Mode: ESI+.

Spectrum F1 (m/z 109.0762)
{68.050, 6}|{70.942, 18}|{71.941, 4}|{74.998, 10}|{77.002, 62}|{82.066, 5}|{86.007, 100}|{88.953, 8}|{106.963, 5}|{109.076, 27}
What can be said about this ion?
The ion is C6H9N2+. May be an in-source fragment. Some main peaks are unassigned, so the spectrum may be mixed. Observed at 22.3 min.

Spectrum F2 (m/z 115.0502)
{67.030, 100} = C3H3N2+ loss of CH4O2|{69.070, 4}|{70.066, 4}|{71.030, 7}|{72.045, 5} = C3H6NO+ loss of HNCO|{72.938, 6}|{73.040, 12} = C2H5N2O+ loss of C2H2O|{74.024, 5} = C2H4NO2+ loss of C2H3N|{82.995, 5}|{115.050, 33} = C4H7N2O2+ (precursor)
Best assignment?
Best ion formula, uncertain: C4H7N2O2+. Observed at 22.4 min.

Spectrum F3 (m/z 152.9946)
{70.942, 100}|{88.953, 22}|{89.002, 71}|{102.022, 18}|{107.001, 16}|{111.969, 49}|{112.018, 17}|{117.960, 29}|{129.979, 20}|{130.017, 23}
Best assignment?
Likely inorganic or metal-containing ion. This scan alone may not settle the call. Observed at 22.4 min.

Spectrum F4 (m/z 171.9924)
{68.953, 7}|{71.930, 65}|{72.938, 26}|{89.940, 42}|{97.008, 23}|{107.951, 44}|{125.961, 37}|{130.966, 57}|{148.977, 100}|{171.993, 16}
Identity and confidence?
Likely inorganic or metal-containing ion. Observed at 22.4 min.

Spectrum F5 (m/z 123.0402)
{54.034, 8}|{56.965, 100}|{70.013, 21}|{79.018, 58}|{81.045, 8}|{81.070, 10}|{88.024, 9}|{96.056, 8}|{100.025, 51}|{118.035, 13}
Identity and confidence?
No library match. No formula scored well. Low-mass fragments fit 54.034 C3H4N+. Observed at 22.4 min.

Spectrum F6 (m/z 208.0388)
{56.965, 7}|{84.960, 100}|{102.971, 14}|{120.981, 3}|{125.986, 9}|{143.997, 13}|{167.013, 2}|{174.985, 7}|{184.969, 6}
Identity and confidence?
Likely inorganic or metal-containing ion. Observed at 22.4 min.

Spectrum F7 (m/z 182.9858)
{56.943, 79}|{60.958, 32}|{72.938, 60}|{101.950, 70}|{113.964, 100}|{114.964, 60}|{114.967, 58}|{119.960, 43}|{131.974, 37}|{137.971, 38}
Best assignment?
Likely inorganic or metal-containing ion. Observed at 22.4 min.

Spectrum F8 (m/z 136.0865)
{53.940, 35}|{67.030, 13} = C3H3N2+ loss of C4H7N|{68.050, 31} = C4H6N+ loss of C3H4N2|{93.058, 20} = C6H7N+•|{95.061, 33} = C5H7N2+ loss of C2H3N|{96.069, 35}|{109.011, 18}|{109.076, 21} = C6H9N2+ loss of HCN|{126.955, 17}|{136.087, 100} = C7H10N3+ (precursor)
What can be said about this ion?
The ion is C7H10N3+. Observed at 22.4 min.

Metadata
Sample origin: Arabidopsis thaliana
Instrument: Q Exactive
Preparation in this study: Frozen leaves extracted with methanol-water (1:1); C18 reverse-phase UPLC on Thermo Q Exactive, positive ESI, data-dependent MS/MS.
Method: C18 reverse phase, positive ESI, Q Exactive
Setting: far-red enriched light
Time: 6 h after wounding
Extract: methanol-water (1:1)
Material: leaves
Treatment: wounding
Genotype: sulfotransferase 2a mutant
Project: Athaliana WT mutant 0-6h positive mode
MassIVE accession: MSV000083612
